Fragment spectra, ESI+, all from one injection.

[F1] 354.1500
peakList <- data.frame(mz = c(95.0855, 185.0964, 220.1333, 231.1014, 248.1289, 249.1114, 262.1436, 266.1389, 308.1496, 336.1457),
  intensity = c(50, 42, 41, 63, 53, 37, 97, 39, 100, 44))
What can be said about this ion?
Probably not a sample metabolite as such: calcium adduct ion, CaC12H30N2O5S+. Observed at 4.8 min.

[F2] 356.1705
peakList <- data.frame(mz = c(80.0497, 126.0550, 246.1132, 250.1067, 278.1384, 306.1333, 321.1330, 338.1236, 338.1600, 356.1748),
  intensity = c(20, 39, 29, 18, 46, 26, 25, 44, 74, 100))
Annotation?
Mass differences fit H2O to 338.1600, H2O + NH3 to 321.1330. Fragments with one fitting formula: 126.0550 C6H8NO2+, 80.0497 C5H6N+. Observed at 3.8 min.

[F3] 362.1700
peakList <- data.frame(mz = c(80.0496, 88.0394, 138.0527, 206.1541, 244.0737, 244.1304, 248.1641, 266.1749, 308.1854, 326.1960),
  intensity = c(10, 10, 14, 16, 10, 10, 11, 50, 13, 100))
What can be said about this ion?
Fragments with one fitting formula: 88.0394 C3H6NO2+, 80.0496 C5H6N+. Observed at 5.1 min.

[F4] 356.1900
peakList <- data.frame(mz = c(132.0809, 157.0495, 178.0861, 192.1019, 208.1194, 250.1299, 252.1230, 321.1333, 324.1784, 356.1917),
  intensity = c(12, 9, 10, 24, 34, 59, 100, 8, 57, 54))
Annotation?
Fragments with one fitting formula: 157.0495 C7H9O4+, 132.0809 C9H10N+. Observed at 4.6 min.

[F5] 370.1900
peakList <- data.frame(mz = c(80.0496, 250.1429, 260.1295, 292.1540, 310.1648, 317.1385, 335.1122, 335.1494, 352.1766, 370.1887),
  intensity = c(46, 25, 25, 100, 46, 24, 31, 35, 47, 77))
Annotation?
Fragments with one fitting formula: 80.0496 C5H6N+. Observed at 4.8 min.

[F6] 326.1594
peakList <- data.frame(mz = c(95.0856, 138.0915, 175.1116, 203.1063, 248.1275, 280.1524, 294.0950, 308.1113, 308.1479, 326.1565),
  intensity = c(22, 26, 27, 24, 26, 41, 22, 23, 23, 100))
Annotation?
Mass differences fit H2O to 308.1479. Fragments with one fitting formula: 138.0915 C8H12NO+, 95.0856 C7H11+. Observed at 4.6 min.

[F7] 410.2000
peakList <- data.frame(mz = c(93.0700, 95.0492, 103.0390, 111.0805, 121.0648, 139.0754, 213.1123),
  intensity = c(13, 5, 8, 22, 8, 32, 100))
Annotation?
Formula candidates: C21H32NO5S+ (97% of fragment height). Fragments with one fitting formula: 121.0648 C8H9O+, 111.0805 C7H11O+, 103.0390 C4H7O3+, 95.0492 C6H7O+, 93.0700 C7H9+. Observed at 3.3 min.

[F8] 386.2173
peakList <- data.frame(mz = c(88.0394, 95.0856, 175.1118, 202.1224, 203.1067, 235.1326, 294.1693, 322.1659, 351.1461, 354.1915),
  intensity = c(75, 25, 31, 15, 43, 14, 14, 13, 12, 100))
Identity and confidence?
Likely formula C19H31NO7 ([M+H]+, ion C19H32NO7+). Observed at 5.2 min.
Peak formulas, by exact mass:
  354.1915 C18H28NO6+ loss of CH4O
  322.1659 C17H24NO5+ loss of C2H8O2
  294.1693 C16H24NO4+ loss of C3H8O3
  235.1326 C14H19O3+
  203.1067 C13H15O2+
  202.1224 C13H16NO+
  175.1118 C12H15O+
  95.0856 C7H11+
  88.0394 C3H6NO2+

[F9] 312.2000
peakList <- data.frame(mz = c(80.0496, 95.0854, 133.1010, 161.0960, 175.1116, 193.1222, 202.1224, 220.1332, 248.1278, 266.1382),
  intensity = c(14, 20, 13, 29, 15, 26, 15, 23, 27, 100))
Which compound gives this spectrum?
Fragments with one fitting formula: 133.1010 C10H13+, 95.0854 C7H11+, 80.0496 C5H6N+. Observed at 3.3 min.

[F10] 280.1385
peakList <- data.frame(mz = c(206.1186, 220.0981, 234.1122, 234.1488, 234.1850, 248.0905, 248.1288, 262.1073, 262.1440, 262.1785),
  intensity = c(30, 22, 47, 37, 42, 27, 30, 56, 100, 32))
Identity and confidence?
No annotation. Observed at 3.6 min.

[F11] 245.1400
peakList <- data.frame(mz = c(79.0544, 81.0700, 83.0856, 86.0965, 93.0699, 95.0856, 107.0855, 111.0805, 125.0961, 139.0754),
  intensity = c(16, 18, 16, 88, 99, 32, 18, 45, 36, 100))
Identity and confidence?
Fragments with one fitting formula: 125.0961 C8H13O+, 111.0805 C7H11O+, 107.0855 C8H11+, 95.0856 C7H11+, 93.0699 C7H9+, 86.0965 C5H12N+, 83.0856 C6H11+, 81.0700 C6H9+, 79.0544 C6H7+. Often a marker: 86.0965 (leucine or isoleucine immonium); isomers are possible. Observed at 3.1 min.

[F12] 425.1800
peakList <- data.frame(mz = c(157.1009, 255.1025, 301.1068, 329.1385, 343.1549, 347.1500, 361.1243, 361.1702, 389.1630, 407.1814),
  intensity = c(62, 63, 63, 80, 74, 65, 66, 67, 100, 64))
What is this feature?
Composition C21H29O9+; not identified further. This ion alone may not settle the call. Observed at 5.0 min.
Peak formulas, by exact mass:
  347.1500 C19H23O6+ loss of C2H6O3
  343.1549 C20H23O5+ loss of CH6O4
  329.1385 C19H21O5+ loss of C2H8O4
  157.1009 C12H13+

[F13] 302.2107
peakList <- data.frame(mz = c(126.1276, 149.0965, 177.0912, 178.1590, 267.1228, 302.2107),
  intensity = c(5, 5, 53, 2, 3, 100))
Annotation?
Formula candidates: C19H28NO2+ (68% of fragment height). Fragments with one fitting formula: 149.0965 C10H13O+, 126.1276 C8H16N+. Observed at 5.0 min.

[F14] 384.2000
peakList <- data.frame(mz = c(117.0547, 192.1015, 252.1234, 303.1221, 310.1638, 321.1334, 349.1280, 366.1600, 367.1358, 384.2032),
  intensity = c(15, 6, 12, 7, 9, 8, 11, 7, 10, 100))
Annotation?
Fragments with one fitting formula: 117.0547 C5H9O3+. Observed at 4.7 min.

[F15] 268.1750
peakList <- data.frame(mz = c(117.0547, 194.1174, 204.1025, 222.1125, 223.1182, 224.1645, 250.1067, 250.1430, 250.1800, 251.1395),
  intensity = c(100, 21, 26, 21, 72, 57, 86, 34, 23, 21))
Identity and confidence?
Mass differences fit C2H7N to 223.1182. Observed at 2.8 min.

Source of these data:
Source given for the study: environmental samples
Acquired on: Q Exactive
Preparation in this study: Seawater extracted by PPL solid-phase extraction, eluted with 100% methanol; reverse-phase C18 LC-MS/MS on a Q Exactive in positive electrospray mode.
Latitude and longitude as deposited: 34.85 N, 121.55 W
Extract: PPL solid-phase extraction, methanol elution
Material: seawater dissolved organic matter
Method: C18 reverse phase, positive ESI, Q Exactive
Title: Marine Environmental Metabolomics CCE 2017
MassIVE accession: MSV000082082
